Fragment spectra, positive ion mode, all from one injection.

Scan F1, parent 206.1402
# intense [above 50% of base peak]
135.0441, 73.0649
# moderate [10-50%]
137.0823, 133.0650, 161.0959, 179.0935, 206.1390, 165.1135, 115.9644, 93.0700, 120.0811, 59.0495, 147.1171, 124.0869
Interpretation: Tentative composition C10H16N5+. Another ion of the same compound would help confirm this. It comes off at 11.8 min.

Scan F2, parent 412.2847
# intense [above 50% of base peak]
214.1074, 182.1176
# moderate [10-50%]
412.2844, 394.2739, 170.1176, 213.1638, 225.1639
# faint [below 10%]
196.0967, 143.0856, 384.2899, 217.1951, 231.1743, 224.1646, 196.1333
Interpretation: The ion is C26H38NO3+. Confidence 0.99. It comes off at 11.8 min.
Peak formulas, by exact mass: 412.2844 = C26H38NO3+ (precursor); 394.2739 = C26H36NO2+ loss of H2O; 384.2899 = C25H38NO2+ loss of CO; 231.1743 = C16H23O+ loss of C10H15NO2; 225.1639 = C17H21+ loss of C9H17NO3; 224.1646 = C13H22NO2+ loss of C13H16O; 217.1951 = C16H25+ loss of C10H13NO3; 213.1638 = C16H21+ loss of C10H17NO3; 196.1333 = C11H18NO2+; 196.0967 = C10H14NO3+; 182.1176 = C10H16NO2+; 170.1176 = C9H16NO2+; 143.0856 = C11H11+

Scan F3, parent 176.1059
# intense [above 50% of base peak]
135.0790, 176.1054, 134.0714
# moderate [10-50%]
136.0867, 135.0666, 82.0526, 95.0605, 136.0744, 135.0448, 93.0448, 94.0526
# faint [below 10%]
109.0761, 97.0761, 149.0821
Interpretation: Fragments with one fitting formula: 149.0821 C7H9N4+, 136.0867 C7H10N3+, 135.0666 C6H7N4+, 134.0714 C7H8N3+, 109.0761 C6H9N2+. It comes off at 11.8 min.

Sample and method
Organism or sample type: Alternaria
MS platform: Q Exactive
Material: fungal culture extract
Method: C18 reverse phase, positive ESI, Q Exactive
Extract: ethyl acetate
Time: 3 weeks
Study: Chemical and Genetic Fungal Diversity
Keywords: LCMS, ALTERNARIA
Repository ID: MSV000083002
